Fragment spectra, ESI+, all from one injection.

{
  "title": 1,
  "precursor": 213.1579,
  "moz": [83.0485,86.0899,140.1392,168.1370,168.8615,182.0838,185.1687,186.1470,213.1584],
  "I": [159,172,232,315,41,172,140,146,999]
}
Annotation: [M+H]+ of C11H20N2O2; best candidate, uncertain: Brivaracetam, CCCC1CC(=O)N(C(CC)C(N)=O)C1. RT = 3.0 min

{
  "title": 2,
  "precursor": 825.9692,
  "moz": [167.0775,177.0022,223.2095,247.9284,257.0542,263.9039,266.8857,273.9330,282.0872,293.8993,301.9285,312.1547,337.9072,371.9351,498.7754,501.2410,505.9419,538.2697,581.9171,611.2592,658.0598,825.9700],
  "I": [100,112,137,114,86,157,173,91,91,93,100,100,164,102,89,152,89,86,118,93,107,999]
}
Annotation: Unknown. RT = 2.9 min

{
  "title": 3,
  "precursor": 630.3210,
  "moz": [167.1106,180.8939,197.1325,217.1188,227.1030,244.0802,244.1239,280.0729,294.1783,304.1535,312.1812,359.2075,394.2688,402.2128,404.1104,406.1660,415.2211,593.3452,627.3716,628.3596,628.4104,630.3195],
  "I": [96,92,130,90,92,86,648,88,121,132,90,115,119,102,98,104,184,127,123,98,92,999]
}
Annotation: Likely formula C30H43N7O8 ([M+H]+, ion C30H44N7O8+). Class: Polypeptides. A better scan would help confirm this. RT = 2.4 min.
Possible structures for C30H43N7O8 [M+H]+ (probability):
- NCCCCC(NC(=O)C1CCC(=O)N1)C(=O)NC(Cc1ccccc1)C(=O)N1CCCC1C(=O)NC(CCC(N)=O)C(=O)O (in silico) (0.17)
- other (0.83)
Peaks:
- m/z 197.1325 C15H17+
- m/z 244.1239 C5H18N5O6+
- m/z 404.1104 C18H18N3O8+
- m/z 630.3195 precursor

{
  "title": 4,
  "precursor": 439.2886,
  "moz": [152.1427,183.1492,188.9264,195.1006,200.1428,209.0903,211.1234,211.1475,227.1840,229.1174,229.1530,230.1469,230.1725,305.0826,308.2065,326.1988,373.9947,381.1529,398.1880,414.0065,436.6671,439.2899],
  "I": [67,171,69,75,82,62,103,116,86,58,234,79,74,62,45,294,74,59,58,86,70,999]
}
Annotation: Likely formula C22H38N4O5 ([M+H]+, ion C22H39N4O5+). Class: Polypeptides. A better scan would help confirm this. RT = 2.9 min.
Peaks:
- m/z 152.1427 C10H18N+
- m/z 183.1492 C10H19N2O+
- m/z 195.1006 C11H15O3+
- m/z 200.1428 C14H18N+
- m/z 209.0903 C10H13N2O3+
- m/z 211.1234 C14H15N2+
- m/z 211.1475 C16H19+
- m/z 227.1840 C11H23N4O+
- m/z 229.1174 C10H17N2O4+
- m/z 229.1530 C11H21N2O3+
- m/z 230.1469 C10H20N3O3+
- m/z 439.2899 precursor

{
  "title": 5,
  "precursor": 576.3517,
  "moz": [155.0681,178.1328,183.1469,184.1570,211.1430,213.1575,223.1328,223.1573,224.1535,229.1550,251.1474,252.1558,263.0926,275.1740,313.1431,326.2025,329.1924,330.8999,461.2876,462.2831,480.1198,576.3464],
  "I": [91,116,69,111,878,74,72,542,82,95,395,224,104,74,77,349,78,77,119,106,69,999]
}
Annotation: Likely formula C28H45N7O6 ([M+H]+, ion C28H46N7O6+). Class: Polypeptides. A better scan would help confirm this. RT = 2.8 min.
Possible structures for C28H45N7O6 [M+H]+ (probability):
- CC(C)CC(NC(=O)C1CCCN1C(=O)C(CC(C)C)NC(=O)C(N)Cc1cnc[nH]1)C(=O)N1CCCC1C(=O)O (0.30)
- CCC(C)C(NC(=O)C1CCCN1C(=O)C(NC(=O)C(N)Cc1cnc[nH]1)C(C)CC)C(=O)N1CCCC1C(=O)O (in silico) (0.03)
- CCC(C)C(NC(=O)C(N)Cc1cnc[nH]1)C(=O)N1CCCC1C(=O)NC(CC(C)C)C(=O)N1CCCC1C(=O)O (in silico) (0.03)
- other (0.64)
Peaks:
- m/z 178.1328 C10H16N3+
- m/z 211.1430 C11H19N2O2+
- m/z 223.1328 C13H19O3+
- m/z 229.1550 C11H21N2O3+
- m/z 275.1740 C16H23N2O2+
- m/z 576.3464 precursor

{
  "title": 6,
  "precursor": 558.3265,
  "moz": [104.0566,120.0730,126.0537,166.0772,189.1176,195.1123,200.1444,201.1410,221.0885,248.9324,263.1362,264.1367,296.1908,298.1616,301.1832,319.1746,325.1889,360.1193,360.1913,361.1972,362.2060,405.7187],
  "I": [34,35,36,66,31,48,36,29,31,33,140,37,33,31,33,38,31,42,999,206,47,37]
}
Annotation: Likely CC(C)C(N)C(=O)NC(C(=O)N1CCCC1C(=O)N1CCCC1C(=O)NC(Cc1ccccc1)C(=O)O)C(C)C or a close isomer (C29H43N5O6, [M+H]+). Class: Polypeptides. A better scan would help confirm this. RT = 3.1 min.
Possible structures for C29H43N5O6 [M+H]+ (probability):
- CC(C)C(N)C(=O)NC(C(=O)N1CCCC1C(=O)N1CCCC1C(=O)NC(Cc1ccccc1)C(=O)O)C(C)C (0.74)
- other (0.26)
Peaks:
- m/z 195.1123 C10H15N2O2+
- m/z 360.1193 C17H18N3O6+
- m/z 360.1913 C19H26N3O4+

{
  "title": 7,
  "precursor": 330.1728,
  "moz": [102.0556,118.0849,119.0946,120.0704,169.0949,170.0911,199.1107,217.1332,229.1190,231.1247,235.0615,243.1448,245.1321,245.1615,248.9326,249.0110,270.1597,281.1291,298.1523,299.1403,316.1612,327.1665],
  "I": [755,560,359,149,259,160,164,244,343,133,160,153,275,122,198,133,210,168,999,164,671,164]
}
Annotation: By mass alone: 118.0849 C5H12NO2+, 102.0556 C4H8NO2+. RT = 3.0 min

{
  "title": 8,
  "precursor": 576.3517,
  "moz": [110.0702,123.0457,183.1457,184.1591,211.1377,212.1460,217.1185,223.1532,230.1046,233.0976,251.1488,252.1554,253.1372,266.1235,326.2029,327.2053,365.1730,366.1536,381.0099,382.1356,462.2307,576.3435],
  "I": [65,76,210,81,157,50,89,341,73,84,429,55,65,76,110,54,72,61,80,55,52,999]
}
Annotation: Likely formula C28H45N7O6 ([M+H]+, ion C28H46N7O6+). Class: Polypeptides. A better scan would help confirm this. RT = 2.8 min.
Possible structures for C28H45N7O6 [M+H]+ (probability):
- CC(C)CC(NC(=O)C1CCCN1C(=O)C(CC(C)C)NC(=O)C(N)Cc1cnc[nH]1)C(=O)N1CCCC1C(=O)O (0.30)
- CCC(C)C(NC(=O)C1CCCN1C(=O)C(NC(=O)C(N)Cc1cnc[nH]1)C(C)CC)C(=O)N1CCCC1C(=O)O (in silico) (0.03)
- CCC(C)C(NC(=O)C(N)Cc1cnc[nH]1)C(=O)N1CCCC1C(=O)NC(CC(C)C)C(=O)N1CCCC1C(=O)O (in silico) (0.03)
- other (0.64)
Peaks:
- m/z 110.0702 C5H8N3+
- m/z 266.1235 C11H16N5O3+
- m/z 365.1730 C18H25N2O6+
- m/z 366.1536 C14H20N7O5+
- m/z 462.2307 C22H32N5O6+
- m/z 576.3435 precursor

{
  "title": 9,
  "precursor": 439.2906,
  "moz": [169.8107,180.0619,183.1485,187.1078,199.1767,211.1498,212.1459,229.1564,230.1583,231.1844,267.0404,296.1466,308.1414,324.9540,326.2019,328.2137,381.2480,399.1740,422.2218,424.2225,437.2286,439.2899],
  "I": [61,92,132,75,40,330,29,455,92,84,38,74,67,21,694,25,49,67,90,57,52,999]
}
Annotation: Composition C22H39N4O5+; not identified further. A better scan would help confirm this. RT = 2.9 min

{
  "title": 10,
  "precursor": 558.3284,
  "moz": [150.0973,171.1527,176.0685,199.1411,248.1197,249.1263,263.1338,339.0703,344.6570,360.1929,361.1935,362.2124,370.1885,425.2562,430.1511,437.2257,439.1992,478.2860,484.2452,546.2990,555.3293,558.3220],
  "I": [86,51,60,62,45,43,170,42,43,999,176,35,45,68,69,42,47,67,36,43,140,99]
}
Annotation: Likely CC(C)C(N)C(=O)NC(C(=O)N1CCCC1C(=O)N1CCCC1C(=O)NC(Cc1ccccc1)C(=O)O)C(C)C or a close isomer (C29H43N5O6, [M+H]+). Class: Polypeptides. A better scan would help confirm this. RT = 3.0 min.
Possible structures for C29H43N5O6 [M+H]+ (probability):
- CC(C)C(N)C(=O)NC(C(=O)N1CCCC1C(=O)N1CCCC1C(=O)NC(Cc1ccccc1)C(=O)O)C(C)C (0.74)
- other (0.26)
Peaks:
- m/z 248.1197 C16H14N3+
- m/z 249.1263 C18H17O+
- m/z 263.1338 C9H19N4O5+
- m/z 360.1929 C19H26N3O4+
- m/z 370.1885 C19H24N5O3+
- m/z 478.2860 C25H40N3O6+ (C4H4N2 lost)
- m/z 558.3220 precursor

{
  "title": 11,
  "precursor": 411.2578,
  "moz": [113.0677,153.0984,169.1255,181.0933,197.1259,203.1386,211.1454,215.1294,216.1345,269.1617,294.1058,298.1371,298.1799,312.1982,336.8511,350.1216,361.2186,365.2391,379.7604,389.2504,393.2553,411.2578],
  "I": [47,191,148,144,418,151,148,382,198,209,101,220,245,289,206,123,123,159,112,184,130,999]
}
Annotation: Likely formula C20H34N4O5 ([M+H]+, ion C20H35N4O5+). A better scan would help confirm this. RT = 2.5 min.
Peaks:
- m/z 181.0933 C4H13N4O4+
- m/z 203.1386 C9H19N2O3+
- m/z 216.1345 C9H18N3O3+
- m/z 298.1371 C13H20N3O5+
- m/z 298.1799 C19H24NO2+
- m/z 361.2186 C19H29N4O3+ (CH6O2 lost)
- m/z 411.2578 precursor

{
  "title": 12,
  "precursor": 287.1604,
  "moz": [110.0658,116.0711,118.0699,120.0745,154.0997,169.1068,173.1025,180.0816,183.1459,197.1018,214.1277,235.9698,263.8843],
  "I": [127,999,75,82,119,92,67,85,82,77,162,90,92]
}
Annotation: Likely formula C13H22N2O5 ([M+H]+, ion C13H23N2O5+). A better scan would help confirm this. RT = 2.4 min.
Peaks:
- m/z 116.0711 C5H10NO2+

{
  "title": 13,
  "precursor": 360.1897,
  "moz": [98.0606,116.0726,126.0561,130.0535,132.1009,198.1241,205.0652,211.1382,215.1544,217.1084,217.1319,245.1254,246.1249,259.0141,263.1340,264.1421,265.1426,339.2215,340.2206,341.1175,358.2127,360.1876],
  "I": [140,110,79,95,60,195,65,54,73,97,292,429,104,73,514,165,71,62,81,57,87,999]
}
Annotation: Best ion formula, uncertain: C19H26N3O4+. RT = 2.3 min.
Possible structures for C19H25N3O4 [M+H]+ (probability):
- Pro-Phe-Pro, O=C(NC(Cc1ccccc1)C(=O)N1CCCC1C(=O)O)C1CCCN1 (0.29)
- Pro-Pro-Phe, O=C(O)C(Cc1ccccc1)NC(=O)C1CCCN1C(=O)C1CCCN1 (0.09)
- other (0.62)
Peaks:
- m/z 98.0606 C5H8NO+
- m/z 126.0561 C6H8NO2+
- m/z 132.1009 C6H14NO2+
- m/z 198.1241 C9H16N3O2+
- m/z 215.1544 C14H19N2+
- m/z 217.1319 C13H17N2O+
- m/z 245.1254 C14H17N2O2+
- m/z 360.1876 precursor

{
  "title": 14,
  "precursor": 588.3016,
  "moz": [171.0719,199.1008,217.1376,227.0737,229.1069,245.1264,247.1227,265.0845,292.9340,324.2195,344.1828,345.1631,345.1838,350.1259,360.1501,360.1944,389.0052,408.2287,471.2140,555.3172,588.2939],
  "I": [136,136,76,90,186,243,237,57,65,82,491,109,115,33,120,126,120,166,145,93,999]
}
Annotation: Likely formula C29H41N5O8 ([M+H]+, ion C29H42N5O8+). A better scan would help confirm this. RT = 3.0 min.
Peaks:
- m/z 199.1008 C4H15N4O5+
- m/z 245.1264 C14H17N2O2+
- m/z 247.1227 C17H15N2+
- m/z 265.0845 C17H13O3+
- m/z 345.1631 C15H25N2O7+
- m/z 471.2140 C25H31N2O7+
- m/z 588.2939 precursor

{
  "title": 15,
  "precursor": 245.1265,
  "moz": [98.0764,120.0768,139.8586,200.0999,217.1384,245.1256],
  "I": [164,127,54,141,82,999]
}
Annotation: Composition C14H17N2O2+; not identified further. A better scan would help confirm this. RT = 2.7 min

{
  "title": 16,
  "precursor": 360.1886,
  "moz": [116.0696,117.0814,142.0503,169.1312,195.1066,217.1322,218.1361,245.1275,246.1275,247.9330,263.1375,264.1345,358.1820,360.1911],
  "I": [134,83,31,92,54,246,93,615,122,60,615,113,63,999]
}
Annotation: [M+H]+ of C19H25N3O4; a weak lead is Pro-Phe-Pro, O=C(NC(Cc1ccccc1)C(=O)N1CCCC1C(=O)O)C1CCCN1 or something close to it. Class: Polypeptides. RT = 2.3 min.
Possible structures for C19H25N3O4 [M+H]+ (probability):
- Pro-Phe-Pro, O=C(NC(Cc1ccccc1)C(=O)N1CCCC1C(=O)O)C1CCCN1 (0.69)
- Phe-Pro-Pro, NC(Cc1ccccc1)C(=O)N1CCCC1C(=O)N1CCCC1C(=O)O (0.08)
- other (0.23)
Peaks:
- m/z 116.0696 C5H10NO2+
- m/z 142.0503 C6H8NO3+
- m/z 169.1312 C9H17N2O+
- m/z 217.1322 C13H17N2O+
- m/z 245.1275 C14H17N2O2+
- m/z 246.1275 C18H16N+
- m/z 263.1375 C14H19N2O3+ (C5H7NO lost)
- m/z 360.1911 precursor

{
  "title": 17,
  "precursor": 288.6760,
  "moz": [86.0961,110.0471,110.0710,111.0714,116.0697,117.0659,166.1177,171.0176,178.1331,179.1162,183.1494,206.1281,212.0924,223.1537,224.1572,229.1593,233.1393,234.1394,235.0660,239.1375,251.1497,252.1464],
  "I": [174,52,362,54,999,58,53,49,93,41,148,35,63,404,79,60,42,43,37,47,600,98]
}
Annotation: By mass alone: 86.0961 C5H12N+. Commonly read as 86.0961 (leucine or isoleucine immonium), though other structures fit. RT = 2.8 min

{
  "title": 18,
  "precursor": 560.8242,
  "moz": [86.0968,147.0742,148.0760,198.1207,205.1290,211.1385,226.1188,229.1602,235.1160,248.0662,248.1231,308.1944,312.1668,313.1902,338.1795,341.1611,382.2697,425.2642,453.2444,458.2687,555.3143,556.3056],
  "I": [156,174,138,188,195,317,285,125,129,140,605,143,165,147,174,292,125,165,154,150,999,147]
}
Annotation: By mass alone: 147.0742 C5H11N2O3+, 86.0968 C5H12N+. Commonly read as 86.0968 (leucine or isoleucine immonium), though other structures fit. RT = 3.0 min

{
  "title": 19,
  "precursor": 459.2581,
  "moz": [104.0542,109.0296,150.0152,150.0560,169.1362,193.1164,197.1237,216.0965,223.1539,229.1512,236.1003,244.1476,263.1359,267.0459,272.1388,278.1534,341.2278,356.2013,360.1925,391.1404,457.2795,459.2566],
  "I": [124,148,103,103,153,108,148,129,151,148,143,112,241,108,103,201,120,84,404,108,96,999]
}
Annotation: Likely formula C24H34N4O5 ([M+H]+, ion C24H35N4O5+). Class: Polypeptides. A better scan would help confirm this. RT = 2.8 min.
Possible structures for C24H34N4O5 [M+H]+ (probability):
- CC(C)C(N)C(=O)N1CCCC1C(=O)N1CCCC1C(=O)NC(Cc1ccccc1)C(=O)O (in silico) (0.21)
- other (0.79)
Peaks:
- m/z 109.0296 C6H5O2+
- m/z 150.0560 C8H8NO2+
- m/z 193.1164 C7H17N2O4+
- m/z 197.1237 C5H17N4O4+
- m/z 216.0965 C8H14N3O4+
- m/z 229.1512 C11H21N2O3+
- m/z 236.1003 C11H14N3O3+
- m/z 272.1388 C15H18N3O2+
- m/z 278.1534 C19H20NO+
- m/z 360.1925 C19H26N3O4+ (C5H9NO lost)
- m/z 459.2566 precursor

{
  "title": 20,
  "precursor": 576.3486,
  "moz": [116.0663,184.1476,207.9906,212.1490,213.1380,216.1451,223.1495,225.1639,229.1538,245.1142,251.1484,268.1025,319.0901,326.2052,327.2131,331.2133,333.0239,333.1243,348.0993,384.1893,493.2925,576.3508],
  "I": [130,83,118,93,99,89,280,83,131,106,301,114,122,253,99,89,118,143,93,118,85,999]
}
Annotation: Best ion formula, uncertain: C28H46N7O6+. RT = 2.8 min.
Possible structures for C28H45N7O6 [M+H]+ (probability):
- CC(C)CC(NC(=O)C1CCCN1C(=O)C(CC(C)C)NC(=O)C(N)Cc1cnc[nH]1)C(=O)N1CCCC1C(=O)O (0.29)
- other (0.71)
Peaks:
- m/z 212.1490 C9H18N5O+
- m/z 213.1380 C14H17N2+
- m/z 216.1451 C8H18N5O2+
- m/z 229.1538 C11H21N2O3+
- m/z 268.1025 C10H14N5O4+
- m/z 319.0901 C15H15N2O6+
- m/z 493.2925 C27H37N6O3+ (CH9NO3 lost)
- m/z 576.3508 precursor

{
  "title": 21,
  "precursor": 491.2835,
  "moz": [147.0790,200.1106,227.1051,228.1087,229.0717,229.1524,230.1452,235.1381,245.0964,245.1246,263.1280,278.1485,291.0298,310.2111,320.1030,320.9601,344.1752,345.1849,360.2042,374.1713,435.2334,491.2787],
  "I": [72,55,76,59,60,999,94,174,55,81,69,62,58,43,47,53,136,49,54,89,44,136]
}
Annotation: Likely formula C25H38N4O6 ([M+H]+, ion C25H39N4O6+). A better scan would help confirm this. RT = 2.8 min.
Possible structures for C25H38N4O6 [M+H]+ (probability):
- tyrosyl-l-valyl-l-prolyl-l-leucine, CC(C)CC(NC(=O)C1CCCN1C(=O)C(NC(=O)C(N)Cc1ccc(O)cc1)C(C)C)C(=O)O (0.25)
- CCC(C)C(NC(=O)C1CCCN1C(=O)C(NC(=O)C(N)Cc1ccc(O)cc1)C(C)C)C(=O)O (in silico) (0.06)
- other (0.69)
Peaks:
- m/z 147.0790 C10H11O+
- m/z 227.1051 C15H15O2+
- m/z 229.1524 C11H21N2O3+
- m/z 235.1381 C8H19N4O4+
- m/z 245.0964 C18H13O+
- m/z 245.1246 C9H17N4O4+
- m/z 278.1485 C14H20N3O3+
- m/z 310.2111 C16H28N3O3+
- m/z 344.1752 C22H22N3O+
- m/z 360.2042 C23H26N3O+
- m/z 374.1713 C19H24N3O5+
- m/z 491.2787 precursor

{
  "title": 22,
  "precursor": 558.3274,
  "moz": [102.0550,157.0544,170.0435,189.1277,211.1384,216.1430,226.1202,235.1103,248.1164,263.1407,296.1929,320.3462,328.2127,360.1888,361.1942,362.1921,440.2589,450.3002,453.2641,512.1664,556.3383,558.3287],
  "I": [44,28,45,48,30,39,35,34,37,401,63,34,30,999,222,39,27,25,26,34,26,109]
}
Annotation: Likely CC(C)C(N)C(=O)NC(C(=O)N1CCCC1C(=O)N1CCCC1C(=O)NC(Cc1ccccc1)C(=O)O)C(C)C or a close isomer (C29H43N5O6, [M+H]+). Class: Polypeptides. RT = 3.1 min.
Possible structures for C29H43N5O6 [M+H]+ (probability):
- CC(C)C(N)C(=O)NC(C(=O)N1CCCC1C(=O)N1CCCC1C(=O)NC(Cc1ccccc1)C(=O)O)C(C)C (0.73)
- other (0.27)
Peaks:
- m/z 102.0550 C4H8NO2+
- m/z 189.1277 C13H17O+
- m/z 558.3287 precursor

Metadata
Species: Staphylococcus aureus
Instrument: maXis
Study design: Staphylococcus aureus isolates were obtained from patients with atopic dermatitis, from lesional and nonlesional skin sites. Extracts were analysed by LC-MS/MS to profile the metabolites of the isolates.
Clinical group: atopic dermatitis
Extract: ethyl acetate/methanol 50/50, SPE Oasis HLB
Material: bacterial isolate extract
Title: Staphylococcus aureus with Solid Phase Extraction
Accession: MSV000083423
